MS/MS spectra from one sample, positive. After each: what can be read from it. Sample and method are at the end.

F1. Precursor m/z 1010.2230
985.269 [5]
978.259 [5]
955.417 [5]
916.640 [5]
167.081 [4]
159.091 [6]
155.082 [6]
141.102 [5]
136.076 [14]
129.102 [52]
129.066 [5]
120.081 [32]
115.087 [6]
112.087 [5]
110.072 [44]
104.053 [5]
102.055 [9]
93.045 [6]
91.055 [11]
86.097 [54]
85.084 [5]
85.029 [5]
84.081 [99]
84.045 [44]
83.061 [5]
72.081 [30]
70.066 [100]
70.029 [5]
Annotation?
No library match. Formula: undetermined. Small ions: 155.082 C7H11N2O2+, 129.066 C5H9N2O2+, 120.081 C8H10N+, 115.087 C5H11N2O+, 112.087 C5H10N3+, 110.072 C5H8N3+, 102.055 C4H8NO2+, 93.045 C5H5N2+, 91.055 C7H7+, 86.097 C5H12N+, 84.081 C5H10N+, 84.045 C4H6NO+, 83.061 C4H7N2+, 72.081 C4H10N+, 70.066 C4H8N+. RT 6.2 min.

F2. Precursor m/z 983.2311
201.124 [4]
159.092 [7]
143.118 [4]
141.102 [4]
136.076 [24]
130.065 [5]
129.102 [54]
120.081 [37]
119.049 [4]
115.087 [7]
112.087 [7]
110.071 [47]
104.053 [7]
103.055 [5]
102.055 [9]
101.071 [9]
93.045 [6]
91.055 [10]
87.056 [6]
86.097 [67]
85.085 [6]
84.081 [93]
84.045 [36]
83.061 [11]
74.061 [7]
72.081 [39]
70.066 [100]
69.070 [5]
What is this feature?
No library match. Formula: undetermined. Small ions: 159.092 C10H11N2+, 130.065 C9H8N+, 120.081 C8H10N+, 115.087 C5H11N2O+, 112.087 C5H10N3+, 110.071 C5H8N3+, 103.055 C8H7+, 102.055 C4H8NO2+, 101.071 C4H9N2O+, 93.045 C5H5N2+, 91.055 C7H7+, 87.056 C3H7N2O+, 86.097 C5H12N+, 84.081 C5H10N+, 84.045 C4H6NO+, 83.061 C4H7N2+, 74.061 C3H8NO+, 72.081 C4H10N+, 70.066 C4H8N+. RT 6.1 min.

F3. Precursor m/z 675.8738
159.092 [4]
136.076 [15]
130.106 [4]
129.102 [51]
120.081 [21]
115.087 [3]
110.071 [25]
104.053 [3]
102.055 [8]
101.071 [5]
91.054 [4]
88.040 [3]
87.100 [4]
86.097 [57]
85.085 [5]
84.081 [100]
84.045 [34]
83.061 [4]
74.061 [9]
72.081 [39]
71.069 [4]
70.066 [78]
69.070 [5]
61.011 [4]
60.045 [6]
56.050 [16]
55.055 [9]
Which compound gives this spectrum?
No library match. Formula: undetermined. Small ions: 120.081 C8H10N+, 110.071 C5H8N3+, 102.055 C4H8NO2+, 101.071 C4H9N2O+, 86.097 C5H12N+, 84.081 C5H10N+, 84.045 C4H6NO+, 74.061 C3H8NO+, 72.081 C4H10N+, 70.066 C4H8N+, 60.045 C2H6NO+, 56.050 C3H6N+, 55.055 C4H7+. RT 6.1 min.

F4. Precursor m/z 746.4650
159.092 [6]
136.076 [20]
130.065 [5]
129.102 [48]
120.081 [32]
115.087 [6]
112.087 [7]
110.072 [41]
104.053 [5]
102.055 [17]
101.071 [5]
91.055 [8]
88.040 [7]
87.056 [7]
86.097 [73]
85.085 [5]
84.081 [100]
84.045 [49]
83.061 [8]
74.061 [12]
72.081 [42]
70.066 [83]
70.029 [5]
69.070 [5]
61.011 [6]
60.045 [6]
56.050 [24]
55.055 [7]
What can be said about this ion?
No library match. Formula: undetermined. Small ions: 159.092 C10H11N2+, 120.081 C8H10N+, 115.087 C5H11N2O+, 112.087 C5H10N3+, 110.072 C5H8N3+, 102.055 C4H8NO2+, 101.071 C4H9N2O+, 91.055 C7H7+, 88.040 C3H6NO2+, 87.056 C3H7N2O+, 86.097 C5H12N+, 84.081 C5H10N+, 84.045 C4H6NO+, 83.061 C4H7N2+, 74.061 C3H8NO+, 72.081 C4H10N+, 70.066 C4H8N+, 69.070 C5H9+, 60.045 C2H6NO+, 56.050 C3H6N+, 55.055 C4H7+. RT 6.1 min.

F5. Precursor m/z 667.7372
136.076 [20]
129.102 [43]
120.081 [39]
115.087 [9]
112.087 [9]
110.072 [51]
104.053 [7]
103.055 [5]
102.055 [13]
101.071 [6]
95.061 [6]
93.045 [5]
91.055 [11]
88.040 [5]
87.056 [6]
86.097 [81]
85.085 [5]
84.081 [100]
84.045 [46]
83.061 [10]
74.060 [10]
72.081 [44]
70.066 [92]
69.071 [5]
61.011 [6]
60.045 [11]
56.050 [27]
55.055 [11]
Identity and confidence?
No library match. Formula: undetermined. Small ions: 120.081 C8H10N+, 115.087 C5H11N2O+, 110.072 C5H8N3+, 103.055 C8H7+, 102.055 C4H8NO2+, 101.071 C4H9N2O+, 95.061 C5H7N2+, 93.045 C5H5N2+, 91.055 C7H7+, 87.056 C3H7N2O+, 86.097 C5H12N+, 84.081 C5H10N+, 84.045 C4H6NO+, 83.061 C4H7N2+, 74.060 C3H8NO+, 72.081 C4H10N+, 70.066 C4H8N+, 69.071 C5H9+, 60.045 C2H6NO+, 56.050 C3H6N+, 55.055 C4H7+. RT 6.1 min.

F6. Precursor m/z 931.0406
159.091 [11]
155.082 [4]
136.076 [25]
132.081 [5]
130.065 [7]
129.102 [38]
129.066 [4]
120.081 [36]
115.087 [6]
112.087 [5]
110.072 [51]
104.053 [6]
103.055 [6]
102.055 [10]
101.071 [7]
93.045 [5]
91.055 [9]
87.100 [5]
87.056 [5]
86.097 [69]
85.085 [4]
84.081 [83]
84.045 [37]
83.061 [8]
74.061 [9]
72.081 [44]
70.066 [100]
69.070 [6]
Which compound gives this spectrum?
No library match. Formula: undetermined. Small ions: 159.091 C10H11N2+, 132.081 C9H10N+, 130.065 C9H8N+, 120.081 C8H10N+, 115.087 C5H11N2O+, 110.072 C5H8N3+, 103.055 C8H7+, 102.055 C4H8NO2+, 101.071 C4H9N2O+, 93.045 C5H5N2+, 91.055 C7H7+, 87.056 C3H7N2O+, 86.097 C5H12N+, 84.081 C5H10N+, 84.045 C4H6NO+, 83.061 C4H7N2+, 74.061 C3H8NO+, 72.081 C4H10N+, 70.066 C4H8N+, 69.070 C5H9+. RT 6.0 min.

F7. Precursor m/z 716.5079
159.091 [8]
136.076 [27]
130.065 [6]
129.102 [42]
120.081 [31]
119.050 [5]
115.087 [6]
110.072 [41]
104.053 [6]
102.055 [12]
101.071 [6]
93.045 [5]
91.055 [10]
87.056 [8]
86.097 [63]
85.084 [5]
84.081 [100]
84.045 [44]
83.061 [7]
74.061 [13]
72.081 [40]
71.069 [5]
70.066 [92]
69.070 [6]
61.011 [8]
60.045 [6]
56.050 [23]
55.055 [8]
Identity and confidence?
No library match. Formula: undetermined. Small ions: 159.091 C10H11N2+, 130.065 C9H8N+, 120.081 C8H10N+, 115.087 C5H11N2O+, 110.072 C5H8N3+, 102.055 C4H8NO2+, 101.071 C4H9N2O+, 91.055 C7H7+, 87.056 C3H7N2O+, 86.097 C5H12N+, 84.081 C5H10N+, 84.045 C4H6NO+, 83.061 C4H7N2+, 74.061 C3H8NO+, 72.081 C4H10N+, 70.066 C4H8N+, 69.070 C5H9+, 60.045 C2H6NO+, 56.050 C3H6N+, 55.055 C4H7+. RT 6.1 min.

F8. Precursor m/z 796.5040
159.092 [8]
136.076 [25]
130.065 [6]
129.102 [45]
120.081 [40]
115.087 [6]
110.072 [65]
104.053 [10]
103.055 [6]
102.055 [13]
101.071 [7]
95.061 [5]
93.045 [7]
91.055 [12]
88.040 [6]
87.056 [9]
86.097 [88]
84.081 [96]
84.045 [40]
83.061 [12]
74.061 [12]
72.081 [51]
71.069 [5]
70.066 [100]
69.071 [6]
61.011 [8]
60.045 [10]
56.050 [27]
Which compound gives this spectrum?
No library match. Formula: undetermined. Small ions: 159.092 C10H11N2+, 130.065 C9H8N+, 120.081 C8H10N+, 115.087 C5H11N2O+, 110.072 C5H8N3+, 103.055 C8H7+, 102.055 C4H8NO2+, 101.071 C4H9N2O+, 95.061 C5H7N2+, 93.045 C5H5N2+, 91.055 C7H7+, 88.040 C3H6NO2+, 87.056 C3H7N2O+, 86.097 C5H12N+, 84.081 C5H10N+, 84.045 C4H6NO+, 83.061 C4H7N2+, 74.061 C3H8NO+, 72.081 C4H10N+, 70.066 C4H8N+, 69.071 C5H9+, 60.045 C2H6NO+, 56.050 C3H6N+. RT 6.0 min.

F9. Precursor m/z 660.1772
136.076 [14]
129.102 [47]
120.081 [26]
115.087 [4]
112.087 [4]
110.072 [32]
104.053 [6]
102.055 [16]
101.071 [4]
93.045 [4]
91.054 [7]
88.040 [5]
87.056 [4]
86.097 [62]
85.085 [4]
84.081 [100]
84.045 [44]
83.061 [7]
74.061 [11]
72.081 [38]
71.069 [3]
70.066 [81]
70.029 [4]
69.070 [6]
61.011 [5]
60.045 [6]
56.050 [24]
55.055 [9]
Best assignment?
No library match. Formula: undetermined. Small ions: 136.076 C8H10NO+, 120.081 C8H10N+, 110.072 C5H8N3+, 102.055 C4H8NO2+, 91.054 C7H7+, 86.097 C5H12N+, 84.081 C5H10N+, 84.045 C4H6NO+, 83.061 C4H7N2+, 74.061 C3H8NO+, 72.081 C4H10N+, 70.066 C4H8N+, 69.070 C5H9+, 60.045 C2H6NO+, 56.050 C3H6N+, 55.055 C4H7+. RT 6.1 min.

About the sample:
Organism or sample type: Golden Syrian hamster
Instrument: Q Exactive Plus
Treatment: antibiotics
Health: infected with Leishmania donovani
Method: C8 column, positive mode, Q Exactive Plus
Material: liver
Dataset: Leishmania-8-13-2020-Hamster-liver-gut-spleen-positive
